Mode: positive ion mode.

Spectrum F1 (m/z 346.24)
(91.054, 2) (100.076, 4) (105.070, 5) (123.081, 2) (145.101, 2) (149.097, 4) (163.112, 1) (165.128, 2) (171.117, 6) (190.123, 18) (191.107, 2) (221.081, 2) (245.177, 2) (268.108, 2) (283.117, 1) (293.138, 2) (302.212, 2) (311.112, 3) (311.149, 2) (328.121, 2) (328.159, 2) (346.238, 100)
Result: By mass alone: 149.097 C10H13O+, 123.081 C8H11O+, 105.070 C8H9+, 100.076 C5H10NO+, 91.054 C7H7+. Observed at 287 s.

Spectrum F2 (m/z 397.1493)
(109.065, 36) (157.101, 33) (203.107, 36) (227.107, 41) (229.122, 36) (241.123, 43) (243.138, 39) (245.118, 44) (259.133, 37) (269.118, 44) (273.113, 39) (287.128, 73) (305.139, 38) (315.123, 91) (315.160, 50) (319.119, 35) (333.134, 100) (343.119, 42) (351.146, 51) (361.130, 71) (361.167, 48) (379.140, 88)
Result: By mass alone: 109.065 C7H9O+. Observed at 289 s.

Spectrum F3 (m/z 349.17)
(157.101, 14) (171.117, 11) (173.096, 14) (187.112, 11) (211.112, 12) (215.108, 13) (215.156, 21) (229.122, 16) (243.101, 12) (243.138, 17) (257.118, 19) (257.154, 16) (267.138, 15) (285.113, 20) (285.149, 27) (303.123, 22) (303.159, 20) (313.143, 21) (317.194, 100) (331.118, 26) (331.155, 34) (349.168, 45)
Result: By mass alone: 171.117 C13H15+. Observed at 290 s.

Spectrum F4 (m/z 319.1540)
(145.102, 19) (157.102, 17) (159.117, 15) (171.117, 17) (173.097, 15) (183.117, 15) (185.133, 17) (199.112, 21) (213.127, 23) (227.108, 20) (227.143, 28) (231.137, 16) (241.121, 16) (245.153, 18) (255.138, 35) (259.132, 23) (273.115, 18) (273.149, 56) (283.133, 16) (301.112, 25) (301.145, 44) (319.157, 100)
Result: By mass alone: 171.117 C13H15+. Observed at 291 s.

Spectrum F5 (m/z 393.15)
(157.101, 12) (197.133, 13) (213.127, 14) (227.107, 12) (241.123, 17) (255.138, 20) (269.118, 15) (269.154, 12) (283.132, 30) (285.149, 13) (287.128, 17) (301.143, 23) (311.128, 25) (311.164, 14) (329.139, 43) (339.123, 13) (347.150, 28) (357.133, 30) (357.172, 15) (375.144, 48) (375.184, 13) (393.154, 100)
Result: Reads as calcium adduct ion (CaC15H31NO6S+). Confidence 0.52. Observed at 292 s.

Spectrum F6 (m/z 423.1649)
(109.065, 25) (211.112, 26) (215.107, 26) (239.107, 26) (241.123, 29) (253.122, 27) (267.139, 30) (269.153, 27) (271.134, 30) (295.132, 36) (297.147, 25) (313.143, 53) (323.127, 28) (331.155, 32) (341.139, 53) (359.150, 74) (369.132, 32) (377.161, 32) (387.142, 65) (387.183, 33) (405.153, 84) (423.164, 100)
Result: By mass alone: 109.065 C7H9O+. Observed at 293 s.

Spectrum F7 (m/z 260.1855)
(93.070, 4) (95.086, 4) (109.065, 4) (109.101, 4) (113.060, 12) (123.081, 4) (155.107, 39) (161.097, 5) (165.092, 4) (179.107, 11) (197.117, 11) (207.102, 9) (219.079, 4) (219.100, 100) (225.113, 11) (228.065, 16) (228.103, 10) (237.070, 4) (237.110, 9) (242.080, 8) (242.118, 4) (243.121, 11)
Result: By mass alone: 155.107 C9H15O2+, 113.060 C6H9O2+. Observed at 294 s.

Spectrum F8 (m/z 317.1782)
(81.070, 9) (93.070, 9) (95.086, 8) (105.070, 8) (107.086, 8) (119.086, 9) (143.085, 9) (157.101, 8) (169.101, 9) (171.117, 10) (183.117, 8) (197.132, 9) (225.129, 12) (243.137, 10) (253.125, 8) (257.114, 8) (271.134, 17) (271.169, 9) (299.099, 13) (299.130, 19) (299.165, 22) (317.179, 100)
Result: By mass alone: 171.117 C13H15+, 143.085 C11H11+, 119.086 C9H11+, 107.086 C8H11+, 105.070 C8H9+, 95.086 C7H11+, 93.070 C7H9+, 81.070 C6H9+. Observed at 294 s.

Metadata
Source given for the study: environmental samples
MS platform: Q Exactive
Material: seawater dissolved organic matter
Latitude and longitude as deposited: 34.85 N, 121.51 W
Method: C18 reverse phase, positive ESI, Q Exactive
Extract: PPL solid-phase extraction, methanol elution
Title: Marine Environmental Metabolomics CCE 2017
